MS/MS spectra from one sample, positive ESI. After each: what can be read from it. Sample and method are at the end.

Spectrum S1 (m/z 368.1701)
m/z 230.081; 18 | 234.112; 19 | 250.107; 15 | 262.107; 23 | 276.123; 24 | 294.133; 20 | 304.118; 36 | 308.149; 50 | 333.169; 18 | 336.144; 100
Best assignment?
Ion C18H26NO7+, likely [M+H]+ of C18H25NO7; structure open. Estimated probability 0.86. Observed at 7.5 min.
Fragment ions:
- m/z 336.144 C17H22NO6+ loss of CH4O
- m/z 308.149 C16H22NO5+ loss of C2H4O2
- m/z 304.118 C16H18NO5+ loss of C2H8O2
- m/z 294.133 C15H20NO5+ loss of C3H6O2
- m/z 276.123 C15H18NO4+ loss of C3H8O3
- m/z 262.107 C14H16NO4+
- m/z 250.107 C13H16NO4+
- m/z 234.112 C13H16NO3+

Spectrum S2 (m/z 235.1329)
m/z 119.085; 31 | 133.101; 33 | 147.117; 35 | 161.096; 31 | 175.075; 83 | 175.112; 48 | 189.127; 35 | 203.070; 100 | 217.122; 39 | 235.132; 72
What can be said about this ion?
Ion formula C14H19O3+; adduct and structure open. Estimated probability 1.00. Observed at 7.5 min.
Fragment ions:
- m/z 235.132 C14H19O3+ precursor
- m/z 217.122 C14H17O2+ loss of H2O
- m/z 189.127 C13H17O+ loss of CH2O2
- m/z 175.112 C12H15O+ loss of C2H4O2
- m/z 175.075 C11H11O2+ loss of C3H8O
- m/z 161.096 C11H13O+ loss of C3H6O2
- m/z 147.117 C11H15+ loss of C3H4O3
- m/z 119.085 C9H11+

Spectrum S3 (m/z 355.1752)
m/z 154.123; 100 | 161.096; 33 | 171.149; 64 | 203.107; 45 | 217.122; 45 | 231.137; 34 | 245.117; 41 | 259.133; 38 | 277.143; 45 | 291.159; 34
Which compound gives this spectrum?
Ion C18H27O7+, likely [M+H]+ of C18H26O7; structure open. This scan alone may not settle the call. Estimated probability 0.92. Observed at 7.5 min.
Fragment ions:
- m/z 291.159 C17H23O4+ loss of CH2O2 + H2O
- m/z 277.143 C16H21O4+ loss of C2H6O3
- m/z 259.133 C16H19O3+ loss of C2H8O4
- m/z 245.117 C15H17O3+
- m/z 231.137 C15H19O2+
- m/z 217.122 C14H17O2+
- m/z 203.107 C13H15O2+
- m/z 161.096 C11H13O+

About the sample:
Source given for the study: environmental samples
Acquired on: Q Exactive
Run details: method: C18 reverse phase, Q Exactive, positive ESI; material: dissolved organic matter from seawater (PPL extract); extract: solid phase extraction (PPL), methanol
Dataset: Lab ETNP 2017 and 2018
Tags: DOM, marine metabolomes
Repository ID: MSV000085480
